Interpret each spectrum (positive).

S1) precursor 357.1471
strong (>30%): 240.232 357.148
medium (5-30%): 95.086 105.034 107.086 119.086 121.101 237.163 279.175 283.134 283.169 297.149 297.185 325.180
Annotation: Low-mass fragments fit 121.101 C9H13+, 119.086 C9H11+, 107.086 C8H11+, 95.086 C7H11+. No confident formula. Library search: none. RT 629 s.

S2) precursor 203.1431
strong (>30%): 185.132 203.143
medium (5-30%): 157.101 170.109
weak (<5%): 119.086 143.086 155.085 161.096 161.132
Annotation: Likely formula C14H18O ([M+H]+, ion C14H19O+). RT 622 s.
Annotated peaks: 119.086 = C9H11+ (C5H8O lost); 143.086 = C11H11+ (C3H8O lost); 155.085 = C12H11+ (C2H8O lost); 157.101 = C12H13+ (C2H6O lost); 161.096 = C11H13O+ (C3H6 lost); 161.132 = C12H17+ (C2H2O lost); 170.109 = C13H14+•; 185.132 = C14H17+ (H2O lost); 203.143 = precursor

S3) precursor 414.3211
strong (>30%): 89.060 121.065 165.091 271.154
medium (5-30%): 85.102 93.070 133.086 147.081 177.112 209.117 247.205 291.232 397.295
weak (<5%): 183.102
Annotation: Likely formula C23H40O5 ([M+NH4]+, ion C23H44NO5+). RT 642 s.
Ranked candidates for C23H40O5 [M+NH4]+: 0.30 CCCCCCC(C)(C)c1ccc(OCCOCCOCCOCCO)cc1; 0.70 not listed
Annotated peaks: 85.102 = C6H13+; 93.070 = C7H9+; 121.065 = C8H9O+; 147.081 = C10H11O+; 165.091 = C10H13O2+; 183.102 = C10H15O3+; 209.117 = C12H17O3+; 271.154 = C14H23O5+

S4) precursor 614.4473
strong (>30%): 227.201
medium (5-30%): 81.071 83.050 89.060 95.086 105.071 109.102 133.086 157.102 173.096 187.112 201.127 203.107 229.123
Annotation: Likely CCCCCCCCCCCC(=O)OCCOCCOCCOCCOCCOCCOCCOCCOCCO or a close isomer (C30H60O11, [M+NH4]+). RT 635 s.
Ranked candidates for C30H60O11 [M+NH4]+: 0.71 CCCCCCCCCCCC(=O)OCCOCCOCCOCCOCCOCCOCCOCCOCCO; 0.29 not listed
Annotated peaks: 81.071 = C6H9+; 83.050 = C5H7O+; 89.060 = C4H9O2+; 95.086 = C7H11+; 105.071 = C8H9+; 109.102 = C8H13+; 133.086 = C6H13O3+; 157.102 = C12H13+; 173.096 = C12H13O+; 187.112 = C13H15O+; 203.107 = C13H15O2+; 227.201 = C14H27O2+; 229.123 = C15H17O2+

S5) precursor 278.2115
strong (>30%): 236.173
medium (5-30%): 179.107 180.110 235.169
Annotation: Ion formula probably C17H28NO2+. A better scan would help confirm this. Some main peaks are unassigned, so the spectrum may be mixed. RT 624 s.

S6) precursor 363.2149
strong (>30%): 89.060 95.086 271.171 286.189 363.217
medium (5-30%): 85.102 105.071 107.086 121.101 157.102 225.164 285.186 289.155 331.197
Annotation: Likely formula C19H32O5 ([M+Na]+, ion C19H32NaO5+). This ion alone may not settle the call. RT 634 s.
Annotated peaks: 85.102 = C6H13+; 95.086 = C7H11+; 105.071 = C8H9+; 107.086 = C8H11+; 121.101 = C9H13+; 157.102 = C12H13+; 225.164 = C17H21+; 271.171 = C18H23O2+ (CH9NaO3 lost); 285.186 = C19H25O2+ (H7NaO3 lost); 363.217 = precursor

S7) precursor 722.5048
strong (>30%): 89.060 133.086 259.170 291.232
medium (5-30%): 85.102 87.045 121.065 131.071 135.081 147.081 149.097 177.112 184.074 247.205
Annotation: [M+NH4]+ of C37H68O12; a weak lead is CCCCCCCCCc1ccc(OCCOCCOCCOCCOCCOCCOCCOCCOCCOCCOCCO)cc1 or something close to it. RT 637 s.
Ranked candidates for C37H68O12 [M+NH4]+: 0.34 CCCCCCCCCc1ccc(OCCOCCOCCOCCOCCOCCOCCOCCOCCOCCOCCO)cc1; 0.09 CCCCCCC(C)(C)c1ccc(OCCOCCOCCOCCOCCOCCOCCOCCOCCOCCOCCO)cc1; 0.04 CCC(C)CCC(CC)c1ccc(OCCOCCOCCOCCOCCOCCOCCOCCOCCOCCOCCO)cc1; 0.53 not listed
Annotated peaks: 85.102 = C6H13+; 87.045 = C4H7O2+; 89.060 = C4H9O2+; 121.065 = C8H9O+; 131.071 = C6H11O3+; 133.086 = C6H13O3+; 135.081 = C9H11O+; 147.081 = C10H11O+; 149.097 = C10H13O+; 177.112 = C8H17O4+; 184.074 = C9H12O4+•; 259.170 = C17H23O2+; 291.232 = C19H31O2+

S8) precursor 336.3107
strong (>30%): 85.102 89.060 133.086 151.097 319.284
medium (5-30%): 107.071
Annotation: Likely Triethylene Glycol Monododecyl Ether, CCCCCCCCCCCCOCCOCCOCCO or a close isomer (C18H38O4, [M+NH4]+). RT 639 s.
Ranked candidates for C18H38O4 [M+NH4]+: 0.72 Triethylene Glycol Monododecyl Ether, CCCCCCCCCCCCOCCOCCOCCO; 0.06 2-[2-[2-(10-methylundecoxy)ethoxy]ethoxy]ethanol, CC(C)CCCCCCCCCOCCOCCOCCO; 0.05 2-[2-[2-(3-methylundecoxy)ethoxy]ethoxy]ethanol, CCCCCCCCC(C)CCOCCOCCOCCO; 0.04 2-[2-[2-(9-methylundecoxy)ethoxy]ethoxy]ethanol, CCC(C)CCCCCCCCOCCOCCOCCO; 0.03 2-[2-[2-(5-methylundecoxy)ethoxy]ethoxy]ethanol, CCCCCCC(C)CCCCOCCOCCOCCO; 0.10 not listed
Annotated peaks: 85.102 = C6H13+; 107.071 = C4H11O3+; 151.097 = C6H15O4+

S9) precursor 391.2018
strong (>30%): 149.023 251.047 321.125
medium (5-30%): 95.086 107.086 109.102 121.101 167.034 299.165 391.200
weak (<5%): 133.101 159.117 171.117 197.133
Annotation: Likely formula C22H31O4P ([M+H]+, ion C22H32O4P+). RT 635 s.
Ranked candidates for C22H31O4P [M+H]+: 0.11 bis[4-(2-methylbutan-2-yl)phenyl] hydrogen phosphate, CCC(C)(C)c1ccc(OP(=O)(O)Oc2ccc(C(C)(C)CC)cc2)cc1; 0.89 not listed
Annotated peaks: 95.086 = C7H11+; 107.086 = C8H11+; 109.102 = C8H13+; 121.101 = C9H13+; 133.101 = C10H13+; 159.117 = C12H15+; 171.117 = C13H15+; 197.133 = C15H17+; 251.047 = C12H12O4P+

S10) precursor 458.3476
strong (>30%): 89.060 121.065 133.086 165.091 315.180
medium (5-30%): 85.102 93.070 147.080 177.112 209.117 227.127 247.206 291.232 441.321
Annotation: The ion is C25H48NO6+. RT 641 s.
Annotated peaks: 85.102 = C6H13+; 93.070 = C7H9+; 121.065 = C8H9O+; 147.080 = C10H11O+; 165.091 = C10H13O2+; 209.117 = C12H17O3+; 247.206 = C17H27O+

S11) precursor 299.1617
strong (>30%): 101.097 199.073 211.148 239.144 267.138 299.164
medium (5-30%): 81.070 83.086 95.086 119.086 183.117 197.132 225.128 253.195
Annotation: Ion formula probably C17H24NaO3+. This ion alone may not settle the call. RT 625 s.
Annotated peaks: 81.070 = C6H9+; 83.086 = C6H11+; 95.086 = C7H11+; 101.097 = C6H13O+; 119.086 = C9H11+; 183.117 = C14H15+; 197.132 = C15H17+; 199.073 = C11H12NaO2+; 211.148 = C16H19+ (CH5NaO3 lost); 225.128 = C16H17O+ (CH7NaO2 lost); 239.144 = C17H19O+ (H5NaO2 lost); 299.164 = precursor

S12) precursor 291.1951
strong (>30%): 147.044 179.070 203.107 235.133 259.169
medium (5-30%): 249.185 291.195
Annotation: Tentatively COC(=O)C=Cc1cc(C(C)(C)C)c(O)c(C(C)(C)C)c1 (C18H26O3, [M+H]+). Class: Cinnamic acids and derivatives. RT 642 s.
Ranked candidates for C18H26O3 [M+H]+: 0.58 COC(=O)C=Cc1cc(C(C)(C)C)c(O)c(C(C)(C)C)c1; 0.09 COC(=O)C=Cc1cc(C(C)(C)C)cc(C(C)(C)C)c1O; 0.33 not listed
Annotated peaks: 147.044 = C9H7O2+; 179.070 = C10H11O3+; 203.107 = C13H15O2+ (C5H12O lost); 235.133 = C14H19O3+ (C4H8 lost); 259.169 = C17H23O2+ (CH4O lost); 291.195 = precursor

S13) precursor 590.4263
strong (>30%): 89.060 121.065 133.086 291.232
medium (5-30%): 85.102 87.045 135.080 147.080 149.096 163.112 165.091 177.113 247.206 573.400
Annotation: [M+NH4]+ of C31H56O9; a weak lead is CCCCCCCCCc1ccc(OCCOCCOCCOCCOCCOCCOCCOCCO)cc1 or something close to it. Class: Phenol ethers. RT 640 s.
Ranked candidates for C31H56O9 [M+NH4]+: 0.30 CCCCCCCCCc1ccc(OCCOCCOCCOCCOCCOCCOCCOCCO)cc1; 0.20 CCCCCCC(C)(C)c1ccc(OCCOCCOCCOCCOCCOCCOCCOCCO)cc1; 0.50 not listed
Annotated peaks: 85.102 = C6H13+; 87.045 = C4H7O2+; 121.065 = C8H9O+; 135.080 = C9H11O+; 147.080 = C10H11O+; 149.096 = C10H13O+; 163.112 = C11H15O+; 165.091 = C10H13O2+; 247.206 = C17H27O+; 291.232 = C19H31O2+; 573.400 = C31H57O9+ (NH3 lost)

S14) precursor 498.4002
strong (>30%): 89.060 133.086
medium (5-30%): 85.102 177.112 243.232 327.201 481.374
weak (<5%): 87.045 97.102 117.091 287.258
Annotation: [M+NH4]+ of C25H52O8; a weak lead is CCCCCCCCCCCOCCOCCOCCOCCOCCOCCOCCO or something close to it. RT 636 s.
Ranked candidates for C25H52O8 [M+NH4]+: 0.55 CCCCCCCCCCCOCCOCCOCCOCCOCCOCCOCCO; 0.45 not listed
Annotated peaks: 85.102 = C6H13+; 87.045 = C4H7O2+; 89.060 = C4H9O2+; 97.102 = C7H13+; 117.091 = C6H13O2+; 133.086 = C6H13O3+; 177.112 = C8H17O4+; 243.232 = C15H31O2+

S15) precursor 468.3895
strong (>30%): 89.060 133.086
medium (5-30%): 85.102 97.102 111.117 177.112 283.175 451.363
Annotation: Likely formula C24H50O7 ([M+NH4]+, ion C24H54NO7+). RT 638 s.
Ranked candidates for C24H50O7 [M+NH4]+: 0.38 Hexaethylene glycol monododecyl ether, CCCCCCCCCCCCOCCOCCOCCOCCOCCOCCO; 0.05 CCCCCCCCCCC(C)OCCOCCOCCOCCOCCOCCO (in silico); 0.57 not listed
Annotated peaks: 85.102 = C6H13+; 97.102 = C7H13+; 111.117 = C8H15+; 283.175 = C12H27O7+

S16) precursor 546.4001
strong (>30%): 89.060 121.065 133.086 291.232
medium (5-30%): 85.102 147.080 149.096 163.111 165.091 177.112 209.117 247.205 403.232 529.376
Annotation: [M+NH4]+ of C29H52O8; a weak lead is CCCCCCCCCc1ccc(OCCOCCOCCOCCOCCOCCOCCO)cc1 or something close to it. RT 641 s.
Ranked candidates for C29H52O8 [M+NH4]+: 0.22 CCCCCCCCCc1ccc(OCCOCCOCCOCCOCCOCCOCCO)cc1; 0.18 CCCCCCC(C)(C)c1ccc(OCCOCCOCCOCCOCCOCCOCCO)cc1; 0.60 not listed
Annotated peaks: 85.102 = C6H13+; 121.065 = C8H9O+; 147.080 = C10H11O+; 149.096 = C10H13O+; 163.111 = C11H15O+; 165.091 = C10H13O2+; 209.117 = C12H17O3+; 529.376 = C29H53O8+ (NH3 lost)

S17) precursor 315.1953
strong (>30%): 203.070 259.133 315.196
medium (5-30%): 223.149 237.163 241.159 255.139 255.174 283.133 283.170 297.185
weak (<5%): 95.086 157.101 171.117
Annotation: Likely formula C20H26O3 ([M+H]+, ion C20H27O3+). RT 632 s.
Annotated peaks: 95.086 = C7H11+; 157.101 = C12H13+; 171.117 = C13H15+; 203.070 = C12H11O3+; 223.149 = C17H19+ (C3H8O3 lost); 241.159 = C17H21O+ (C3H6O2 lost); 255.139 = C17H19O2+ (C3H8O lost); 259.133 = C16H19O3+ (C4H8 lost); 283.170 = C19H23O2+ (CH4O lost); 297.185 = C20H25O2+ (H2O lost); 315.196 = precursor

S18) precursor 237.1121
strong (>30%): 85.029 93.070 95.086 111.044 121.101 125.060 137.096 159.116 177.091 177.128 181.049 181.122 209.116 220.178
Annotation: The ion is C13H17O4+. A better scan would help confirm this. RT 626 s.
Annotated peaks: 85.029 = C4H5O2+; 93.070 = C7H9+; 95.086 = C7H11+; 111.044 = C6H7O2+; 121.101 = C9H13+; 125.060 = C7H9O2+; 137.096 = C9H13O+; 159.116 = C12H15+ (CH2O4 lost); 177.091 = C11H13O2+ (C2H4O2 lost); 181.049 = C9H9O4+ (C4H8 lost); 181.122 = C11H17O2+ (C2O2 lost)

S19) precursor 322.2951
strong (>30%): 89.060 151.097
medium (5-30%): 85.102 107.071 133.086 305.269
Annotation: [M+NH4]+ of C17H36O4; a weak lead is 2-[2-(2-undecoxyethoxy)ethoxy]ethanol, CCCCCCCCCCCOCCOCCOCCO or something close to it. RT 639 s.
Ranked candidates for C17H36O4 [M+NH4]+: 0.69 2-[2-(2-undecoxyethoxy)ethoxy]ethanol, CCCCCCCCCCCOCCOCCOCCO; 0.07 2-[2-[2-(9-methyldecoxy)ethoxy]ethoxy]ethanol, CC(C)CCCCCCCCOCCOCCOCCO; 0.24 not listed
Annotated peaks: 85.102 = C6H13+; 107.071 = C4H11O3+; 151.097 = C6H15O4+

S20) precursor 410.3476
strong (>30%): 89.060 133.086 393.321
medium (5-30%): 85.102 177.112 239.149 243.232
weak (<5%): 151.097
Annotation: [M+NH4]+ of C21H44O6; a weak lead is 2-[2-[2-[2-(2-undecoxyethoxy)ethoxy]ethoxy]ethoxy]ethanol, CCCCCCCCCCCOCCOCCOCCOCCOCCO or something close to it. Class: Organooxygen compounds. RT 638 s.
Ranked candidates for C21H44O6 [M+NH4]+: 0.66 2-[2-[2-[2-(2-undecoxyethoxy)ethoxy]ethoxy]ethoxy]ethanol, CCCCCCCCCCCOCCOCCOCCOCCOCCO; 0.05 CC(C)CCCCCCCCOCCOCCOCCOCCOCCO; 0.29 not listed
Annotated peaks: 85.102 = C6H13+; 151.097 = C6H15O4+; 239.149 = C10H23O6+

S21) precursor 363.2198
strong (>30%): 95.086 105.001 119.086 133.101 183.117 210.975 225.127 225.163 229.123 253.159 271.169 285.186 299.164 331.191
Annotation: The ion is C18H35O5S+. A better scan would help confirm this. RT 627 s.

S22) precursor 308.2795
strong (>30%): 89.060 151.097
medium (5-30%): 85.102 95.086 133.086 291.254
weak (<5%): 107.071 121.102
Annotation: [M+NH4]+ of C16H34O4; a weak lead is 2-[2-(2-decoxyethoxy)ethoxy]ethanol, CCCCCCCCCCOCCOCCOCCO or something close to it. RT 622 s.
Ranked candidates for C16H34O4 [M+NH4]+: 0.55 2-[2-(2-decoxyethoxy)ethoxy]ethanol, CCCCCCCCCCOCCOCCOCCO; 0.11 2-[2-[2-(8-methylnonoxy)ethoxy]ethoxy]ethanol, CC(C)CCCCCCCOCCOCCOCCO; 0.34 not listed
Annotated peaks: 85.102 = C6H13+; 95.086 = C7H11+; 107.071 = C4H11O3+; 121.102 = C9H13+; 151.097 = C6H15O4+; 291.254 = C16H35O4+ (NH3 lost)

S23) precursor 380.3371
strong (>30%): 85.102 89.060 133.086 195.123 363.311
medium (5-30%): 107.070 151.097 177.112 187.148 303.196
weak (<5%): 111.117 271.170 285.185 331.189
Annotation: Likely 3,6,9,12-Tetraoxatetracosan-1-ol, CCCCCCCCCCCCOCCOCCOCCOCCO or a close isomer (C20H42O5, [M+NH4]+). RT 636 s.
Ranked candidates for C20H42O5 [M+NH4]+: 0.82 3,6,9,12-Tetraoxatetracosan-1-ol, CCCCCCCCCCCCOCCOCCOCCOCCO; 0.06 2-[2-[2-[2-(3-methylundecoxy)ethoxy]ethoxy]ethoxy]ethanol, CCCCCCCCC(C)CCOCCOCCOCCOCCO; 0.12 not listed
Annotated peaks: 85.102 = C6H13+; 107.070 = C4H11O3+; 111.117 = C8H15+; 151.097 = C6H15O4+; 187.148 = C14H19+; 195.123 = C8H19O5+

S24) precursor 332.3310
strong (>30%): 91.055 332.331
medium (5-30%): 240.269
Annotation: Benzyl-dimethyl-tetradecylammonium, CCCCCCCCCCCCCC[N+](C)(C)Cc1ccccc1 or a close isomer (C23H42N, [M]+). RT 625 s.
Ranked candidates for C23H42N [M]+: 0.97 Benzyl-dimethyl-tetradecylammonium, CCCCCCCCCCCCCC[N+](C)(C)Cc1ccccc1; 0.03 not listed
Annotated peaks: 91.055 = C7H7+; 240.269 = C16H34N+ (C7H8 lost); 332.331 = precursor

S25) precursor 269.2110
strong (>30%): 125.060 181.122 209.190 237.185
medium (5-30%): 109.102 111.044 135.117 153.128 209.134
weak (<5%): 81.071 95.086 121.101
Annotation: Likely formula C16H28O3 ([M+H]+, ion C16H29O3+). RT 634 s.
Annotated peaks: 81.071 = C6H9+; 95.086 = C7H11+; 109.102 = C8H13+; 111.044 = C6H7O2+; 121.101 = C9H13+; 125.060 = C7H9O2+; 135.117 = C10H15+; 153.128 = C10H17O+; 181.122 = C11H17O2+ (C5H12O lost); 209.190 = C14H25O+ (C2H4O2 lost); 237.185 = C15H25O2+ (CH4O lost)

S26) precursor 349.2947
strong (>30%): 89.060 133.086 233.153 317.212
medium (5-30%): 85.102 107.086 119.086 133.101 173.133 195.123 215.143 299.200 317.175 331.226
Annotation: Likely formula C19H40O5 ([M+H]+, ion C19H41O5+). A better scan would help confirm this. RT 639 s.
Ranked candidates for C19H40O5 [M+H]+: 0.24 2-[2-[2-(2-undecoxyethoxy)ethoxy]ethoxy]ethanol, CCCCCCCCCCCOCCOCCOCCOCCO; 0.76 not listed
Annotated peaks: 85.102 = C6H13+; 107.086 = C8H11+; 119.086 = C9H11+; 133.101 = C10H13+; 173.133 = C13H17+; 195.123 = C8H19O5+

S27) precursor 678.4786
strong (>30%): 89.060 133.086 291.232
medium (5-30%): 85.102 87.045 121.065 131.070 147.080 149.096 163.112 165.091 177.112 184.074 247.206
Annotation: [M+NH4]+ of C35H64O11; a weak lead is CCCCCCCCCc1ccc(OCCOCCOCCOCCOCCOCCOCCOCCOCCOCCO)cc1 or something close to it. RT 637 s.
Ranked candidates for C35H64O11 [M+NH4]+: 0.18 CCCCCCCCCc1ccc(OCCOCCOCCOCCOCCOCCOCCOCCOCCOCCO)cc1; 0.14 CCCCCCC(C)(C)c1ccc(OCCOCCOCCOCCOCCOCCOCCOCCOCCOCCO)cc1; 0.06 CC(C)CC(C)CC(C)c1ccc(OCCOCCOCCOCCOCCOCCOCCOCCOCCOCCO)cc1; 0.62 not listed
Annotated peaks: 85.102 = C6H13+; 87.045 = C4H7O2+; 89.060 = C4H9O2+; 121.065 = C8H9O+; 131.070 = C6H11O3+; 133.086 = C6H13O3+; 147.080 = C10H11O+; 149.096 = C10H13O+; 163.112 = C11H15O+; 165.091 = C10H13O2+; 177.112 = C8H17O4+; 184.074 = C9H12O4+•; 247.206 = C17H27O+; 291.232 = C19H31O2+

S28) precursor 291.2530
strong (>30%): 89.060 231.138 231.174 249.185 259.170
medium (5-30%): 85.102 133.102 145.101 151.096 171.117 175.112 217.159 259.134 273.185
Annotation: The ion is C16H35O4+. A better scan would help confirm this. Some main peaks are unassigned, so the spectrum may be mixed. RT 622 s.

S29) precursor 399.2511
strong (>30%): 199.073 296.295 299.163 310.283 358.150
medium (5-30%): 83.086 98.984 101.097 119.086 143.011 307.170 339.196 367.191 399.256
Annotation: Tentatively Tri(butoxyethyl)phosphate, CCCCOCCOP(=O)(OCCOCCCC)OCCOCCCC (C18H39O7P, [M+H]+). RT 629 s.
Ranked candidates for C18H39O7P [M+H]+: 0.62 Tri(butoxyethyl)phosphate, CCCCOCCOP(=O)(OCCOCCCC)OCCOCCCC; 0.38 not listed
Annotated peaks: 83.086 = C6H11+; 98.984 = H4O4P+; 101.097 = C6H13O+; 119.086 = C9H11+; 143.011 = C2H8O5P+; 199.073 = C6H16O5P+; 299.163 = C12H28O6P+; 399.256 = precursor

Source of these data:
Source given for the study: environmental samples
Instrument: Q Exactive
Study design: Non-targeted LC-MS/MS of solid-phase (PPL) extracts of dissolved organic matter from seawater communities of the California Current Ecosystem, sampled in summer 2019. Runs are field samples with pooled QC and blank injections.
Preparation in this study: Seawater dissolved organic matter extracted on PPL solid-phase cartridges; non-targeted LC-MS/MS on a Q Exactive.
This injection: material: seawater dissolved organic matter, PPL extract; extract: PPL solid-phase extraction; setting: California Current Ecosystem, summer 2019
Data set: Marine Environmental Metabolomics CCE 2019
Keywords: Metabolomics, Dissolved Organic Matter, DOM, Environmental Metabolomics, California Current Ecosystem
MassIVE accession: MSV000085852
